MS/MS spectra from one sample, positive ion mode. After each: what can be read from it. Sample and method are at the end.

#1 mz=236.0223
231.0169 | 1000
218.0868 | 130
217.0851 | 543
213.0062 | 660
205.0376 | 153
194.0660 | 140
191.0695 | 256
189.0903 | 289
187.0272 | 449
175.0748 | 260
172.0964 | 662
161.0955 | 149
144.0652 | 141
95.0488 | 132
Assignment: Fragments with one fitting formula: 144.0652 C6H10NO3+, 95.0488 C6H7O+. Formula: undetermined. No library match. Eluted at 0.6 min.

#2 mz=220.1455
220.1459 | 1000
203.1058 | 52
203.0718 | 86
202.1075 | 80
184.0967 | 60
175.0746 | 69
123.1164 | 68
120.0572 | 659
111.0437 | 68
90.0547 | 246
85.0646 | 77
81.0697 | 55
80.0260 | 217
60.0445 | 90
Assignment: Ion C11H23ClNO+, likely [M+H]+ of C11H22ClNO; structure open. A better scan would help confirm this. Estimated probability 0.78. Eluted at 0.6 min.
Chance of each structure for C11H22ClNO [M+H]+: CC1(C)CC(O)CC(C)(C)N1CCCl (in silico) 0.15; something else 0.85
Annotated peaks: 60.0445 C2H6NO+; 80.0260 C2H7ClN+; 81.0697 C6H9+; 85.0646 C5H9O+; 120.0572 C5H11ClN+; 123.1164 C9H15+ (C2H8ClNO lost); 220.1459 C11H23ClNO+ precursor

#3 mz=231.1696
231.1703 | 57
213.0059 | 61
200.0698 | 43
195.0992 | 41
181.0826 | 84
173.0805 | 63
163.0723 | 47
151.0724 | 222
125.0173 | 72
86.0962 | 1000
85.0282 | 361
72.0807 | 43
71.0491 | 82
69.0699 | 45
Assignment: Ion C11H23N2O3+, likely [M+H]+ of C11H22N2O3; structure open. Likely class: Carboxylic acids and derivatives. Estimated probability 0.94. Eluted at 0.8 min.
Chance of each structure for C11H22N2O3 [M+H]+: H-Ile-Val-OH, CCC(C)C(N)C(=O)NC(C(=O)O)C(C)C 0.06; Leucylvaline, CC(C)CC(N)C(=O)NC(C(=O)O)C(C)C 0.04; something else 0.90
Annotated peaks: 69.0699 C5H9+; 71.0491 C4H7O+; 72.0807 C4H10N+; 85.0282 C4H5O2+; 86.0962 C5H12N+; 231.1703 C11H23N2O3+ precursor

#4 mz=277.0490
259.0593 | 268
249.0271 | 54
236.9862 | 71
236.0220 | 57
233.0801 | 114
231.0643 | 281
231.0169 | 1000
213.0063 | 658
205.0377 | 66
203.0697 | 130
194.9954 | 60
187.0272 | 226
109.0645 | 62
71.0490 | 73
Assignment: Reads as metal adduct ion. Estimated probability 0.54. Eluted at 0.6 min.

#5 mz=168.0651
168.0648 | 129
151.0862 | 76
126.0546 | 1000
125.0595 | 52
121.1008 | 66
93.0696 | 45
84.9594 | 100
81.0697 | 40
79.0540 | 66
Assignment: Ion C8H10NO3+, likely [M+H]+ of C8H9NO3; structure open. Estimated probability 0.84. Eluted at 0.6 min.
Annotated peaks: 79.0540 C6H7+ (C2H3NO3 lost); 81.0697 C6H9+ (C2HNO3 lost); 93.0696 C7H9+ (CHNO3 lost); 125.0595 C7H9O2+ (HNCO lost); 126.0546 C6H8NO2+ (C2H2O lost); 168.0648 C8H10NO3+ precursor

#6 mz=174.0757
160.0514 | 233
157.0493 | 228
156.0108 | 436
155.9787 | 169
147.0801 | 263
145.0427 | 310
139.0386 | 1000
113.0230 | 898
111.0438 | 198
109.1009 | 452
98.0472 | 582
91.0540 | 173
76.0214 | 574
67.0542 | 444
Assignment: Ion C7H12NO4+, likely [M+NH4]+ of C7H8O4; structure open. Eluted at 0.7 min.

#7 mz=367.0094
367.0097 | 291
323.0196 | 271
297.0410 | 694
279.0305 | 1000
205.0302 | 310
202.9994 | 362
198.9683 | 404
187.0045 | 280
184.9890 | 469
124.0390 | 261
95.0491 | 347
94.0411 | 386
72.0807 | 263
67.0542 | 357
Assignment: Probably not a sample metabolite as such: iron adduct ion, FeC14H15O8+. Estimated probability 0.76. Eluted at 0.6 min.

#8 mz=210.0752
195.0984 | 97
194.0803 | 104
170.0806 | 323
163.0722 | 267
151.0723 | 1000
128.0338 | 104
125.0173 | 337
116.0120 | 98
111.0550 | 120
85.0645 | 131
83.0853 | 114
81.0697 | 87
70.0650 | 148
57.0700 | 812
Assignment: Ion formula probably C10H12NO4+. Another ion of the same compound would help confirm this. Eluted at 0.7 min.

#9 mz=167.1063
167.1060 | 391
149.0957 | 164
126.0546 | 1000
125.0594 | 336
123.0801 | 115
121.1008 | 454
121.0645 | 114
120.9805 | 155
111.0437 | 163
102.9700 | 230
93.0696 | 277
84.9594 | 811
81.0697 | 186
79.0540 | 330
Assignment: Ion C10H15O2+, likely [M+H]+ of C10H14O2; structure open. Estimated probability 0.74. Eluted at 0.7 min.
Chance of each structure for C10H14O2 [M+H]+: Perillic acid, C=C(C)C1CC=C(C(=O)O)CC1 0.20; myrtenic acid, CC1(C)C2CC=C(C(=O)O)C1C2 0.06; something else 0.74
Annotated peaks: 79.0540 C6H7+ (C4H8O2 lost); 81.0697 C6H9+ (C4H6O2 lost); 93.0696 C7H9+ (C3H6O2 lost); 111.0437 C6H7O2+ (C4H8 lost); 121.0645 C8H9O+ (C2H6O lost); 123.0801 C8H11O+ (C2H4O lost); 125.0594 C7H9O2+ (C3H6 lost); 149.0957 C10H13O+ (H2O lost); 167.1060 C10H15O2+ precursor

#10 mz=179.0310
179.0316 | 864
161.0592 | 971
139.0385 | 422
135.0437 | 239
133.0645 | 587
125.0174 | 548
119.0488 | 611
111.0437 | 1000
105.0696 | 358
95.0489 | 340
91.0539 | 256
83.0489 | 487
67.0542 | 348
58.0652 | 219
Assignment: The ion is C7H8NaO4+. Another ion of the same compound would help confirm this. Eluted at 0.6 min.

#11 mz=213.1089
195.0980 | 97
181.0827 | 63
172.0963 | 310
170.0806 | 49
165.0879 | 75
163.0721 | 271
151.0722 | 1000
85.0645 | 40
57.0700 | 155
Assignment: Ion formula probably C9H18NaO4+. Another ion of the same compound would help confirm this. Estimated probability 0.56. Eluted at 0.7 min.
Annotated peaks: 57.0700 C4H9+; 85.0645 C5H9O+; 151.0722 C7H12NaO2+ (C2H6O2 lost); 165.0879 C8H14NaO2+ (CH4O2 lost); 181.0827 C8H14NaO3+ (CH4O lost); 195.0980 C9H16NaO3+ (H2O lost)

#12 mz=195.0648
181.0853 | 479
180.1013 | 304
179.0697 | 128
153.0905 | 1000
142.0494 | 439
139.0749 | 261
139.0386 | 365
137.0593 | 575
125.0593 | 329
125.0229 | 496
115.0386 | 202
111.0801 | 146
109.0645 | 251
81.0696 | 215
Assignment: Ion C10H11O4+, likely [M+H]+ of C10H10O4; structure open. Estimated probability 0.80. Eluted at 0.6 min.
Annotated peaks: 81.0696 C6H9+; 109.0645 C7H9O+ (C3H2O3 lost); 111.0801 C7H11O+ (C3O3 lost); 115.0386 C5H7O3+ (C5H4O lost); 125.0229 C6H5O3+ (C4H6O lost); 125.0593 C7H9O2+ (C3H2O2 lost); 137.0593 C8H9O2+ (C2H2O2 lost); 139.0386 C7H7O3+ (C3H4O lost); 139.0749 C8H11O2+ (C2O2 lost)

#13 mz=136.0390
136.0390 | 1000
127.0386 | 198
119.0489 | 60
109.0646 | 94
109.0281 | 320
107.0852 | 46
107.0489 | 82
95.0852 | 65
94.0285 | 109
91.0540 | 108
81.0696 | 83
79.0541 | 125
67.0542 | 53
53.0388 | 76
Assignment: The ion is C7H6NO2+. Eluted at 0.8 min.

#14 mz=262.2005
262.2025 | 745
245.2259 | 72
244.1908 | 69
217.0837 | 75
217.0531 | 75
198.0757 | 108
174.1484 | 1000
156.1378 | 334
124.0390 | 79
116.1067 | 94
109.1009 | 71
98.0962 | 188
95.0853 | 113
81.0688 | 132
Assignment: Ranked ion formulas (unconfirmed): C13H28NO4+, score 0.85. Under C13H28NO4+: fragment formulas: 244.1908 C13H26NO3+, 174.1484 C9H20NO2+, 156.1378 C9H18NO+, 116.1067 C6H14NO+, 109.1009 C8H13+, 98.0962 C6H12N+, 95.0853 C7H11+, 81.0688 C6H9+. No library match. Eluted at 0.6 min.

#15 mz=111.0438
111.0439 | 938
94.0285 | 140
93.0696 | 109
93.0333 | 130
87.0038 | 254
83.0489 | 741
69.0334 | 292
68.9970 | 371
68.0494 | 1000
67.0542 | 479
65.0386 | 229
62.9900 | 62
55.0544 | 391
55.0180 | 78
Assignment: The ion is C6H7O2+. Estimated probability 1.00. Eluted at 0.6 min.
Annotated peaks: 55.0180 C3H3O+ (C3H4O lost); 55.0544 C4H7+ (C2O2 lost); 65.0386 C5H5+ (CH2O2 lost); 67.0542 C5H7+ (CO2 lost); 68.9970 C3HO2+ (C3H6 lost); 69.0334 C4H5O+ (C2H2O lost); 83.0489 C5H7O+ (CO lost); 93.0333 C6H5O+ (H2O lost); 111.0439 C6H7O2+ precursor

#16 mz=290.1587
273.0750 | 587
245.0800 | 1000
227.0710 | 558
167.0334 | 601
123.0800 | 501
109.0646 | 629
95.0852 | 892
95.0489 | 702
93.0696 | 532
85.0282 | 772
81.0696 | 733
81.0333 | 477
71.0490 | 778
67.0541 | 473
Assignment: Ion formula probably C13H24NO6+. This spectrum alone may not be enough to confirm it. Estimated probability 0.55. Eluted at 0.7 min.
Annotated peaks: 67.0541 C5H7+; 71.0490 C4H7O+; 81.0333 C5H5O+; 81.0696 C6H9+; 85.0282 C4H5O2+; 93.0696 C7H9+; 95.0489 C6H7O+; 95.0852 C7H11+; 109.0646 C7H9O+; 123.0800 C8H11O+

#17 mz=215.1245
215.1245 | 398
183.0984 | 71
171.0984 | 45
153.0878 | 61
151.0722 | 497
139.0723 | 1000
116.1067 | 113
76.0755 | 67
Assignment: Tentatively 2-N,4-N-bis(methoxymethyl)-1,3,5-triazine-2,4,6-triamine, COCNc1nc(N)nc(NCOC)n1 (C7H14N6O2, [M+H]+). Likely class: Triazines. Estimated probability 0.67. Eluted at 0.6 min.
Chance of each structure for C7H14N6O2 [M+H]+: 2-N,4-N-bis(methoxymethyl)-1,3,5-triazine-2,4,6-triamine, COCNc1nc(N)nc(NCOC)n1 0.67; 2-N,2-N-bis(methoxymethyl)-1,3,5-triazine-2,4,6-triamine, COCN(COC)c1nc(N)nc(N)n1 0.10; something else 0.23
Annotated peaks: 76.0755 C3H10NO+; 183.0984 C6H11N6O+ (CH4O lost); 215.1245 C7H15N6O2+ precursor

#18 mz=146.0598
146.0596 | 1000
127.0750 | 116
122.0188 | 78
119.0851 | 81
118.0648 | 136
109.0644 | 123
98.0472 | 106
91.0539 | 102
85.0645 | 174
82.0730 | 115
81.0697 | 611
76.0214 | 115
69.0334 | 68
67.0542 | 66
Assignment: The ion is C9H8NO+. Some main peaks are unassigned, so the spectrum may be mixed. Eluted at 0.7 min.

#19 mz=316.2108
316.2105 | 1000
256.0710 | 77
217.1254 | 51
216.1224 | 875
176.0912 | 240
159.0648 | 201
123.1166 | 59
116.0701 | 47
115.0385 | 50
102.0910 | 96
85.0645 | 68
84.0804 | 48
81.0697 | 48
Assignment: Tentatively COC(=O)CCC(=O)OCCN1C(C)(C)CC(O)CC1(C)C (C16H29NO5, [M+H]+). Estimated probability 0.63. Eluted at 0.7 min.
Chance of each structure for C16H29NO5 [M+H]+: COC(=O)CCC(=O)OCCN1C(C)(C)CC(O)CC1(C)C 0.63; C=C(CC(=O)OC)OOCCN1C(C)(C)CC(O)CC1(C)C 0.06; COC(=O)CCC(=O)OCCN1C(C)(C)CCC(O)C1(C)C 0.03; something else 0.28
Annotated peaks: 81.0697 C6H9+; 84.0804 C5H10N+; 85.0645 C5H9O+; 102.0910 C5H12NO+; 115.0385 C5H7O3+; 116.0701 C5H10NO2+; 123.1166 C9H15+; 159.0648 C7H11O4+; 176.0912 C7H14NO4+; 216.1224 C10H18NO4+; 316.2105 C16H30NO5+ precursor

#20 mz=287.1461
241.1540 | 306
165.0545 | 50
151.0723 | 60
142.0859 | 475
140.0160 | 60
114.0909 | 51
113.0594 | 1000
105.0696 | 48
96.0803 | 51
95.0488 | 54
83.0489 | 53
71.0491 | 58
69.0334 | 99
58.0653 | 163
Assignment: Fragments with one fitting formula: 142.0859 C7H12NO2+, 114.0909 C6H12NO+, 96.0803 C6H10N+, 95.0488 C6H7O+, 83.0489 C5H7O+, 71.0491 C4H7O+, 69.0334 C4H5O+, 58.0653 C3H8N+. Formula: undetermined. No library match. Eluted at 0.8 min.

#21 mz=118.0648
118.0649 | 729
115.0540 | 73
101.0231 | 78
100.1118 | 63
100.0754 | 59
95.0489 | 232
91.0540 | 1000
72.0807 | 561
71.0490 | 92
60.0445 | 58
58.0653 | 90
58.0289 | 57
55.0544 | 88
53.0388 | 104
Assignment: Ion formula probably C8H8N+. Likely class: Benzene and substituted derivatives. Estimated probability 0.75. Eluted at 0.6 min.
Annotated peaks: 53.0388 C4H5+ (C4H3N lost); 91.0540 C7H7+ (HCN lost); 118.0649 C8H8N+ precursor

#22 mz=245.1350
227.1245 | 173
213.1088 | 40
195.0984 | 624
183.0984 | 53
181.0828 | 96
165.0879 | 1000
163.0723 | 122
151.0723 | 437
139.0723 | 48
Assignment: Ion C8H17N6O3+, likely [M+H]+ of C8H16N6O3; structure open. Estimated probability 0.70. Eluted at 0.8 min.
Chance of each structure for C8H16N6O3 [M+H]+: COCNc1nc(NCO)nc(NCOC)n1 0.30; COCN(COC)c1nc(N)nc(NCO)n1 0.18; something else 0.52
Annotated peaks: 163.0723 C6H7N6+ (C2H10O3 lost); 165.0879 C6H9N6+ (C2H8O3 lost); 181.0828 C6H9N6O+ (C2H8O2 lost); 183.0984 C6H11N6O+ (C2H6O2 lost); 195.0984 C7H11N6O+ (CH6O2 lost); 213.1088 C7H13N6O2+ (CH4O lost); 227.1245 C8H15N6O2+ (H2O lost)

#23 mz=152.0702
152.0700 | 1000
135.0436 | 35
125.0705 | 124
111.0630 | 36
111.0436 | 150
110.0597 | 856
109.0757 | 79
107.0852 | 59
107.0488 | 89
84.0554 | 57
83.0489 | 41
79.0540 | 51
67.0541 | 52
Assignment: Tentatively Acetaminophen, CC(=O)Nc1ccc(O)cc1 (C8H9NO2, [M+H]+). Estimated probability 0.61. Eluted at 0.6 min.
Chance of each structure for C8H9NO2 [M+H]+: Acetaminophen, CC(=O)Nc1ccc(O)cc1 0.61; 3-Acetamidophenol, CC(=O)Nc1cccc(O)c1 0.11; 1-(3-amino-4-hydroxyphenyl)ethanone, CC(=O)c1ccc(O)c(N)c1 0.04; something else 0.24
Annotated peaks: 67.0541 C5H7+ (C3H3NO2 lost); 79.0540 C6H7+ (C2H3NO2 lost); 83.0489 C5H7O+ (C3H3NO lost); 107.0488 C7H7O+ (CH3NO lost); 110.0597 C6H8NO+ (C2H2O lost); 111.0436 C6H7O2+ (C2H3N lost); 135.0436 C8H7O2+ (NH3 lost); 152.0700 C8H10NO2+ precursor

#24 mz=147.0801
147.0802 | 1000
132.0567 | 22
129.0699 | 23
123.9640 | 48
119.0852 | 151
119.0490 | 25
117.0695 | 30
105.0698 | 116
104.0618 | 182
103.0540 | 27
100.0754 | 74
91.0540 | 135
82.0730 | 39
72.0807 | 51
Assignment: The ion is C10H11O+. A better scan would help confirm this. Estimated probability 0.98. Eluted at 0.7 min.
Annotated peaks: 91.0540 C7H7+ (C3H4O lost); 103.0540 C8H7+ (C2H4O lost); 104.0618 C8H8+•; 105.0698 C8H9+ (C2H2O lost); 117.0695 C9H9+ (CH2O lost); 119.0490 C8H7O+ (C2H4 lost); 119.0852 C9H11+ (CO lost); 129.0699 C10H9+ (H2O lost); 132.0567 C9H8O+•; 147.0802 C10H11O+ precursor

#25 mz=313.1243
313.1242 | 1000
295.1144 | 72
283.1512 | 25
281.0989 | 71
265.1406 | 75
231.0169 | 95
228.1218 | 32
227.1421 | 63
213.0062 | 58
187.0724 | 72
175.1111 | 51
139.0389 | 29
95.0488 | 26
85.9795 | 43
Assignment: Ion formula probably C13H22NaO7+. Eluted at 0.6 min.

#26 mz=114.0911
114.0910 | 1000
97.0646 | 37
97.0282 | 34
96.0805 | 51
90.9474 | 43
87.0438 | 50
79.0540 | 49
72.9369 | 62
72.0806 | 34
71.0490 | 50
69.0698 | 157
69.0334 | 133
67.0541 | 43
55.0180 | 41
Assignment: The ion is C6H12NO+. Estimated probability 1.00. Eluted at 0.6 min.
Chance of each structure: Aminocaproic acid, NCCCCCC(=O)O as [M+H-H2O]+ 0.30; Caprolactam, OC1=NCCCCC1 as [M+H]+ 0.18; 5-amino-3-methylpentanoic acid, CC(CCN)CC(=O)O as [M+H-H2O]+ 0.04; something else 0.48
Annotated peaks: 55.0180 C3H3O+ (C3H9N lost); 67.0541 C5H7+ (CH5NO lost); 69.0334 C4H5O+ (C2H7N lost); 69.0698 C5H9+ (CH3NO lost); 71.0490 C4H7O+ (C2H5N lost); 72.0806 C4H10N+ (C2H2O lost); 79.0540 C6H7+ (H2O + NH3 lost); 96.0805 C6H10N+ (H2O lost); 97.0646 C6H9O+ (NH3 lost); 114.0910 C6H12NO+ precursor

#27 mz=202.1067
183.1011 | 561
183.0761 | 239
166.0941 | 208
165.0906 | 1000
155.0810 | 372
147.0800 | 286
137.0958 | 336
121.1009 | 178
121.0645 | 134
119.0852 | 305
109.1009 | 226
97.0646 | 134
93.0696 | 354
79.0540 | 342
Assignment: Ion formula probably C9H16NO4+. Eluted at 0.8 min.

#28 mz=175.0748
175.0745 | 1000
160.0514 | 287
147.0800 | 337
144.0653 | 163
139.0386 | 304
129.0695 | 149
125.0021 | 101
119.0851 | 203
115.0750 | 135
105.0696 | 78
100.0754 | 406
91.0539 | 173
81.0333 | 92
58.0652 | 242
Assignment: Neutral losses: CO to 147.0800, CH2O2 to 129.0695. Fragments with one fitting formula: 129.0695 C10H9+, 119.0851 C9H11+, 105.0696 C8H9+, 100.0754 C5H10NO+, 91.0539 C7H7+, 81.0333 C5H5O+, 58.0652 C3H8N+. Possible markers: 91.0539 (benzyl or tropylium). Formula: undetermined. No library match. Eluted at 0.7 min.

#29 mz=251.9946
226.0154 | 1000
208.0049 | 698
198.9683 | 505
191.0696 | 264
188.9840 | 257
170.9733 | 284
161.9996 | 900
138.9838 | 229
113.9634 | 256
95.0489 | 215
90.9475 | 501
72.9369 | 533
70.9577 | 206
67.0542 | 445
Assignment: Probably not a sample metabolite as such: iron adduct ion, FeC9H10NO4+. Estimated probability 0.82. Eluted at 0.7 min.

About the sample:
Organism or sample type: Alternaria
Mass spectrometer: Q Exactive
Material: fungal culture extract
Time: 3 weeks
Extract: ethyl acetate
Method: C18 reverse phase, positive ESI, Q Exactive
Title: Chemical and Genetic Fungal Diversity
